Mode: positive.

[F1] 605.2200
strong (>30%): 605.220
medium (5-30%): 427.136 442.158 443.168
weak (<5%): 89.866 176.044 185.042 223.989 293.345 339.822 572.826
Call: Likely formula C28H38O13 ([M+Na]+, ion C28H38NaO13+). Estimated probability 0.95. RT 2.4 min.
Possible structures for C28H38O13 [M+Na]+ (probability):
17% COc1cc(C2c3cc(OC)c(OC4OC(CO)C(O)C(O)C4O)c(OC)c3CC(CO)C2CO)cc(OC)c1O
5% 5,5'-Dimethoxylariciresinol 4-O-glucoside, COc1cc(CC2COC(c3cc(OC)c(OC4OC(CO)C(O)C(O)C4O)c(OC)c3)C2CO)cc(OC)c1O
78% something else
Peaks:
m/z 176.044 C8H9NaO3+•
m/z 185.042 C6H10NaO5+
m/z 427.136 C21H24NaO8+ (C7H14O5 lost)
m/z 443.168 C22H28NaO8+ (C6H10O5 lost)
m/z 605.220 precursor

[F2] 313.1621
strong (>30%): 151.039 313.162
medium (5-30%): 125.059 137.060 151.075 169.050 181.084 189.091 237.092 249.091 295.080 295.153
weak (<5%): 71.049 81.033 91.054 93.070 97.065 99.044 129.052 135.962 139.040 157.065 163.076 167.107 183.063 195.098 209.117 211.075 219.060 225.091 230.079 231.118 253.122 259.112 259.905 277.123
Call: Best ion formula, uncertain: C14H26NaO6+. Estimated probability 0.51. RT 2.4 min.
Peaks:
m/z 71.049 C4H7O+
m/z 81.033 C5H5O+
m/z 91.054 C7H7+
m/z 93.070 C7H9+
m/z 97.065 C6H9O+
m/z 99.044 C5H7O2+
m/z 125.059 C7H9O2+ (C7H17NaO4 lost)
m/z 129.052 C4H10NaO3+ (C10H16O3 lost)
m/z 137.060 C8H9O2+ (C6H17NaO4 lost)
m/z 151.039 C8H7O3+ (C6H19NaO3 lost)
m/z 151.075 C9H11O2+ (C5H15NaO4 lost)
m/z 157.065 C11H9O+ (C3H17NaO5 lost)
m/z 163.076 C10H11O2+ (C4H15NaO4 lost)
m/z 167.107 C10H15O2+ (C4H11NaO4 lost)
m/z 169.050 C8H9O4+ (C6H17NaO2 lost)
m/z 181.084 C8H14NaO3+ (C6H12O3 lost)
m/z 183.063 C7H12NaO4+ (C7H14O2 lost)
m/z 189.091 C12H13O2+ (C2H13NaO4 lost)
m/z 209.117 C12H17O3+ (C2H9NaO3 lost)
m/z 313.162 precursor

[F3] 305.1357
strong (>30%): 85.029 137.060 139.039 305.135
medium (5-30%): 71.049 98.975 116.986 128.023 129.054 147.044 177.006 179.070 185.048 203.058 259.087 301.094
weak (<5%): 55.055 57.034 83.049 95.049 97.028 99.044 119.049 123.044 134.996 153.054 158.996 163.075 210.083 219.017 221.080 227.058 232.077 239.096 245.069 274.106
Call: Likely formula C15H22O5 ([M+Na]+, ion C15H22NaO5+). Estimated probability 0.76. RT 2.4 min.
Peaks:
m/z 55.055 C4H7+
m/z 57.034 C3H5O+
m/z 71.049 C4H7O+
m/z 83.049 C5H7O+
m/z 85.029 C4H5O2+
m/z 95.049 C6H7O+
m/z 97.028 C5H5O2+
m/z 99.044 C5H7O2+
m/z 119.049 C8H7O+ (C7H15NaO4 lost)
m/z 123.044 C7H7O2+ (C8H15NaO3 lost)
m/z 128.023 C7H5NaO+•
m/z 129.054 C6H9O3+ (C9H13NaO2 lost)
m/z 137.060 C8H9O2+ (C7H13NaO3 lost)
m/z 139.039 C7H7O3+ (C8H15NaO2 lost)
m/z 147.044 C9H7O2+ (C6H15NaO3 lost)
m/z 153.054 C8H9O3+ (C7H13NaO2 lost)
m/z 163.075 C10H11O2+ (C5H11NaO3 lost)
m/z 179.070 C10H11O3+ (C5H11NaO2 lost)
m/z 221.080 C12H13O4+ (C3H9NaO lost)
m/z 305.135 precursor

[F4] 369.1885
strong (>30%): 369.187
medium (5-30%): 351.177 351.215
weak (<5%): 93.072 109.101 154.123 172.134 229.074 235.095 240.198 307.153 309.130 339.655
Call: Best ion formula, uncertain: C17H30NaO7+. This scan alone may not settle the call. RT 2.4 min.

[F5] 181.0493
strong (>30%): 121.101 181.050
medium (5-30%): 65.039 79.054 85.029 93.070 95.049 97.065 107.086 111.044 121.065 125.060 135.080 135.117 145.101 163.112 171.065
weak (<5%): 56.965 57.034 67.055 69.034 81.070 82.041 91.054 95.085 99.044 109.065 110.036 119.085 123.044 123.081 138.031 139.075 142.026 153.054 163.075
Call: The ion is C9H9O4+. RT 2.4 min.

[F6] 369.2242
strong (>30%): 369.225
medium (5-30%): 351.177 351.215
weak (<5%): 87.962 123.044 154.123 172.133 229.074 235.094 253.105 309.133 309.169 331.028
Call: Likely formula C18H34O6 ([M+Na]+, ion C18H34NaO6+). Estimated probability 0.80. RT 2.4 min.
Peaks:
m/z 123.044 C7H7O2+
m/z 253.105 C11H18NaO5+ (C7H16O lost)
m/z 351.215 C18H32NaO5+ (H2O lost)
m/z 369.225 precursor

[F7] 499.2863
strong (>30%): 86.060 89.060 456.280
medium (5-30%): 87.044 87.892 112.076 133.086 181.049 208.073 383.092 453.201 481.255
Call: Neutral losses: HNCO to 456.280. By mass alone: 133.086 C6H13O3+, 112.076 C6H10NO+, 89.060 C4H9O2+, 87.044 C4H7O2+, 86.060 C4H8NO+. Often a marker: 133.086 (polyethylene glycol unit), 89.060 (polyethylene glycol unit); isomers are possible. Formula candidates: C21H43N2O11+ (score 0.19, explains 71%). RT 2.4 min.

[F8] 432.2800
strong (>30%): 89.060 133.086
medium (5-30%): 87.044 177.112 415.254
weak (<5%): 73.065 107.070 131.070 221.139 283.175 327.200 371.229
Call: Likely Nonaethylene glycol, OCCOCCOCCOCCOCCOCCOCCOCCOCCO (C18H38O10, [M+NH4]+). Estimated probability 0.88. RT 2.5 min.
Possible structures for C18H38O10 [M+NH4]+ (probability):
88% Nonaethylene glycol, OCCOCCOCCOCCOCCOCCOCCOCCOCCO
12% something else
Peaks:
m/z 87.044 C4H7O2+
m/z 89.060 C4H9O2+
m/z 133.086 C6H13O3+
m/z 177.112 C8H17O4+
m/z 415.254 C18H39O10+ (NH3 lost)

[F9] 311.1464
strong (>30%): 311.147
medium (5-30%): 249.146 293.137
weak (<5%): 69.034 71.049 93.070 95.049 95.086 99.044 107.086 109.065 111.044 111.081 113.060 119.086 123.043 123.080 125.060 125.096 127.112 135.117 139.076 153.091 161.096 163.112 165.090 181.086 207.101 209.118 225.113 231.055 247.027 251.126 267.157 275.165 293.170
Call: Likely formula C14H24O6 ([M+Na]+, ion C14H24NaO6+). Estimated probability 0.75. RT 2.5 min.
Peaks:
m/z 69.034 C4H5O+
m/z 71.049 C4H7O+
m/z 93.070 C7H9+
m/z 95.049 C6H7O+
m/z 95.086 C7H11+
m/z 99.044 C5H7O2+
m/z 107.086 C8H11+
m/z 109.065 C7H9O+
m/z 111.044 C6H7O2+
m/z 111.081 C7H11O+
m/z 113.060 C6H9O2+ (C8H15NaO4 lost)
m/z 119.086 C9H11+ (C5H13NaO6 lost)
m/z 123.043 C5H8NaO2+ (C9H16O4 lost)
m/z 123.080 C8H11O+ (C6H13NaO5 lost)
m/z 125.060 C7H9O2+ (C7H15NaO4 lost)
m/z 125.096 C8H13O+ (C6H11NaO5 lost)
m/z 127.112 C8H15O+ (C6H9NaO5 lost)
m/z 135.117 C10H15+ (C4H9NaO6 lost)
m/z 139.076 C8H11O2+ (C6H13NaO4 lost)
m/z 153.091 C9H13O2+ (C5H11NaO4 lost)
m/z 161.096 C11H13O+ (C3H11NaO5 lost)
m/z 163.112 C11H15O+ (C3H9NaO5 lost)
m/z 165.090 C8H14NaO2+ (C6H10O4 lost)
m/z 181.086 C10H13O3+ (C4H11NaO3 lost)
m/z 207.101 C12H15O3+ (C2H9NaO3 lost)
m/z 209.118 C12H17O3+ (C2H7NaO3 lost)
m/z 225.113 C12H17O4+ (C2H7NaO2 lost)
m/z 249.146 C13H22NaO3+ (CH2O3 lost)
m/z 251.126 C12H20NaO4+ (C2H4O2 lost)
m/z 267.157 C13H24NaO4+ (CO2 lost)
m/z 293.137 C14H22NaO5+ (H2O lost)
m/z 311.147 precursor

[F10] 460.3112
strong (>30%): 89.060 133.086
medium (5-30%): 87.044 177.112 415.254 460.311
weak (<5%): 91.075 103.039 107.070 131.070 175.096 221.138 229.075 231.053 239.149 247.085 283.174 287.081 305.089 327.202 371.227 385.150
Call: Tentatively PEG-10EO, CCOCCOCCOCCOCCOCCOCCOCCOCCOCCO (C20H42O10, [M+NH4]+). Class: Organooxygen compounds. Estimated probability 0.55. RT 2.5 min.
Possible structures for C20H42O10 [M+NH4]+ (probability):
55% PEG-10EO, CCOCCOCCOCCOCCOCCOCCOCCOCCOCCO
45% something else
Peaks:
m/z 87.044 C4H7O2+
m/z 89.060 C4H9O2+
m/z 133.086 C6H13O3+
m/z 177.112 C8H17O4+
m/z 221.138 C10H21O5+
m/z 415.254 C18H39O10+ (C2H7N lost)
m/z 460.311 precursor

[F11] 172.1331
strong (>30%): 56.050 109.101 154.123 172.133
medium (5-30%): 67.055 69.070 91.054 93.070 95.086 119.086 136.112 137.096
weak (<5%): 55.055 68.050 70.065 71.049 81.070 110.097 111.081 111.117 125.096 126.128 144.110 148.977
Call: Likely formula C9H17NO2 ([M+H]+, ion C9H18NO2+). Estimated probability 0.76. RT 2.5 min.
Peaks:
m/z 56.050 C3H6N+ (C6H12O2 lost)
m/z 67.055 C5H7+ (C4H11NO2 lost)
m/z 69.070 C5H9+ (C4H9NO2 lost)
m/z 91.054 C7H7+ (C2H11NO2 lost)
m/z 93.070 C7H9+ (C2H9NO2 lost)
m/z 95.086 C7H11+ (C2H7NO2 lost)
m/z 109.101 C8H13+ (CH5NO2 lost)
m/z 111.117 C8H15+ (CH3NO2 lost)
m/z 119.086 C9H11+ (2 H2O + NH3 lost)
m/z 136.112 C9H14N+ (2 H2O lost)
m/z 137.096 C9H13O+ (H2O + NH3 lost)
m/z 154.123 C9H16NO+ (H2O lost)
m/z 172.133 precursor

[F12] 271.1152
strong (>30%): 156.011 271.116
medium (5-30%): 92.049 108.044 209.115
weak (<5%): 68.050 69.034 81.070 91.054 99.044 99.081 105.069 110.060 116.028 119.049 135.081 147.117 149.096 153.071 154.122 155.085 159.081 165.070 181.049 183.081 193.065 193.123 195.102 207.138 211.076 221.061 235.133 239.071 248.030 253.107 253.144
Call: By mass alone: 135.081 C9H11O+, 108.044 C6H6NO+, 99.044 C5H7O2+, 92.049 C6H6N+. RT 2.5 min.

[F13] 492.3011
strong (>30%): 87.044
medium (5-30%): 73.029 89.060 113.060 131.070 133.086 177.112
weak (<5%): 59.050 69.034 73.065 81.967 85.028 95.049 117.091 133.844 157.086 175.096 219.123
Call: [M+NH4]+ of C20H42O12; a weak lead is OCCOCCOCCOCCOCCOOCCOCCOCCOCCOCCO or something close to it. Estimated probability 0.52. RT 2.5 min.
Possible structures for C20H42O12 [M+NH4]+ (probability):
20% OCCOCCOCCOCCOCCOOCCOCCOCCOCCOCCO
80% something else
Peaks:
m/z 73.029 C3H5O2+
m/z 87.044 C4H7O2+
m/z 89.060 C4H9O2+
m/z 113.060 C6H9O2+
m/z 131.070 C6H11O3+
m/z 133.086 C6H13O3+
m/z 157.086 C8H13O3+
m/z 175.096 C8H15O4+
m/z 177.112 C8H17O4+

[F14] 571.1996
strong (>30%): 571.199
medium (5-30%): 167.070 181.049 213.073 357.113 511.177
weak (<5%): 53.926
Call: Likely formula C24H36O14 ([M+Na]+, ion C24H36NaO14+). Estimated probability 0.79. RT 2.5 min.
Peaks:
m/z 167.070 C9H11O3+
m/z 181.049 C9H9O4+
m/z 213.073 C8H14NaO5+
m/z 571.199 precursor

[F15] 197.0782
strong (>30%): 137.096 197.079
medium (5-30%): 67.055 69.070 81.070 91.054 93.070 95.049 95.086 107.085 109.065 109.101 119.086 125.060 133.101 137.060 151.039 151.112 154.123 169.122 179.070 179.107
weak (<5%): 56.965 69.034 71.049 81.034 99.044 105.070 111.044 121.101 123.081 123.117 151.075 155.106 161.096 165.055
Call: Best ion formula, uncertain: C8H14NaO4+. Much of the strong signal is not assigned to this ion. RT 2.5 min.

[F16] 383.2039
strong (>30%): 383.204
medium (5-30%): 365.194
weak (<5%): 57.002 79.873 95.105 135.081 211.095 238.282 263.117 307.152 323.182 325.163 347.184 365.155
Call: Best ion formula, uncertain: C18H32NaO7+. Estimated probability 0.78. RT 2.5 min.
Peaks:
m/z 135.081 C9H11O+
m/z 211.095 C9H16NaO4+ (C9H16O3 lost)
m/z 307.152 C15H24NaO5+ (C3H8O2 lost)
m/z 325.163 C15H26NaO6+ (C3H6O lost)
m/z 365.194 C18H30NaO6+ (H2O lost)
m/z 383.204 precursor

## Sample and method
Source: Homo sapiens
Acquired on: Q Exactive
Study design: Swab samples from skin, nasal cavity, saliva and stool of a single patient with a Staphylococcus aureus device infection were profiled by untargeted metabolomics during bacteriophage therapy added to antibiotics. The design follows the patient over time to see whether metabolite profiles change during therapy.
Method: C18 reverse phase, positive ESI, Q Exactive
Material: skin swab
Clinical group: Staphylococcus aureus device infection
Treatment: bacteriophage therapy with antibiotics
Extract: ethanol-water (1:1)
Time: day 16
Dataset: Bacteriophage
